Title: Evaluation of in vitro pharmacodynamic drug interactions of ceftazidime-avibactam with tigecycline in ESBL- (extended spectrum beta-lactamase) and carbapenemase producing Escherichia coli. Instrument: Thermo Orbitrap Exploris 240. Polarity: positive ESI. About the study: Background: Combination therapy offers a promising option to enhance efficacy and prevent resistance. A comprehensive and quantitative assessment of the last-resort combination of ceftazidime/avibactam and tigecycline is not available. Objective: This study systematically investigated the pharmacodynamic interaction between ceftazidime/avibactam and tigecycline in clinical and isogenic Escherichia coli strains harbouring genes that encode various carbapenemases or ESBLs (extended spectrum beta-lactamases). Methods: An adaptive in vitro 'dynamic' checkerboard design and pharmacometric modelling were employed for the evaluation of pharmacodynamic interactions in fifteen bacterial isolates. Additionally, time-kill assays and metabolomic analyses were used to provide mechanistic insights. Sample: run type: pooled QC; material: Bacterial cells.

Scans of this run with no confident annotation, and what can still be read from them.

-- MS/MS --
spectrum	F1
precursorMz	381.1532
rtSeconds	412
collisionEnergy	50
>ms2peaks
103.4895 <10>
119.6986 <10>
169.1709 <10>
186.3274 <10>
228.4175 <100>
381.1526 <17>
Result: Ion formula C15H26KN4O5+; adduct and structure open. Another ion of the same compound would help confirm this. Much of the strong signal is not assigned to this ion.

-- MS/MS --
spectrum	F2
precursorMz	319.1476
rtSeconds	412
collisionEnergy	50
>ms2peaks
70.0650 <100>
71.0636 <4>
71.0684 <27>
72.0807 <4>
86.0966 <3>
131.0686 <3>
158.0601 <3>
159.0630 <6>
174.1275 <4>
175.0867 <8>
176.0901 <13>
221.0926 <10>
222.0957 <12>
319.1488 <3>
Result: Ion formula probably C16H20N3O4+. The selected precursor is its M+1 isotope peak. (p = 0.74)

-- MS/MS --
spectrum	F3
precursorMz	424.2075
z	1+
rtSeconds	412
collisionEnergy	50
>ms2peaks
84.0443 <4> C4H6NO+
86.0963 <42> C5H12N+
91.0541 <16> C7H7+
102.0549 <2>
119.0491 <13> C8H7O+
136.0756 <100> C8H10NO+
148.0607 <4> C5H10NO4+
249.1596 <10> C14H21N2O2+
261.1439 <2>
Result: [M+H]+ of C20H29N3O7; a weak lead is Tyr-Ile-Glu, CCC(C)C(NC(=O)C(N)Cc1ccc(O)cc1)C(=O)NC(CCC(=O)O)C(=O)O or something close to it. Likely class: Polypeptides. (p = 0.53).
Chance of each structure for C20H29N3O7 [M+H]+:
  Tyr-Leu-Glu, CC(C)CC(NC(=O)C(N)Cc1ccc(O)cc1)C(=O)NC(CCC(=O)O)C(=O)O: 30%
  Tyr-Ile-Glu, CCC(C)C(NC(=O)C(N)Cc1ccc(O)cc1)C(=O)NC(CCC(=O)O)C(=O)O: 5%
  Tyr-Glu-Leu, CC(C)CC(NC(=O)C(CCC(=O)O)NC(=O)C(N)Cc1ccc(O)cc1)C(=O)O: 3%
  other: 62%

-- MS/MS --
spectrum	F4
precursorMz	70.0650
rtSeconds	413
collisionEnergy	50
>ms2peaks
41.0385 <1> C3H5+ loss of CH3N
43.0541 <1> C3H7+ loss of HCN
68.0493 <1>
70.0650 <100> precursor
Result: Ion formula C4H8N+; adduct and structure open. (p = 0.99)

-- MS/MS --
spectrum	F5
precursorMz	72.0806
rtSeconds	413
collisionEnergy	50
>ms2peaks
53.0385 <2>
55.0542 <100> C4H7+ loss of NH3
57.0572 <16>
72.0807 <83> precursor
Result: Ion formula C4H10N+; adduct and structure open. (p = 1.00)

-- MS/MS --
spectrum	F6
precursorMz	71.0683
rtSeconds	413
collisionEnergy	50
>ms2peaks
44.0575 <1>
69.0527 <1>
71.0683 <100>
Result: Ion formula C4H8N+; adduct and structure open. The selected precursor is its M+1 isotope peak.

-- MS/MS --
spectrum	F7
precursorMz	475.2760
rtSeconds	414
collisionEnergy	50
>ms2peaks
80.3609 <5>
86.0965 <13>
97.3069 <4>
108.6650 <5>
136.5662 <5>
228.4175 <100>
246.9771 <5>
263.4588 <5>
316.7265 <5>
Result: Ion formula probably C21H39N4O8+. This scan alone may not settle the call. Much of the strong signal is not assigned to this ion.

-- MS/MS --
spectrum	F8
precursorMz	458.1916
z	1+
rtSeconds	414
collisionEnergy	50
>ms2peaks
70.0649 <3>
84.0445 <5> C4H6NO+
84.0807 <2>
91.0541 <14> C7H7+
93.0695 <2>
102.0551 <3>
103.0546 <6> C8H7+
119.0492 <14> C8H7O+
120.0807 <98> C8H10N+
136.0756 <100> C8H10NO+
148.0606 <4>
283.1456 <9>
311.1235 <3>
Result: Likely Phe-Tyr-Glu, NC(Cc1ccccc1)C(=O)NC(Cc1ccc(O)cc1)C(=O)NC(CCC(=O)O)C(=O)O or a close isomer (C23H27N3O7, [M+H]+). Likely class: Polypeptides. (p = 0.72).
Chance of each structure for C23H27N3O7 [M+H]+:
  Phe-Tyr-Glu, NC(Cc1ccccc1)C(=O)NC(Cc1ccc(O)cc1)C(=O)NC(CCC(=O)O)C(=O)O: 72%
  other: 28%
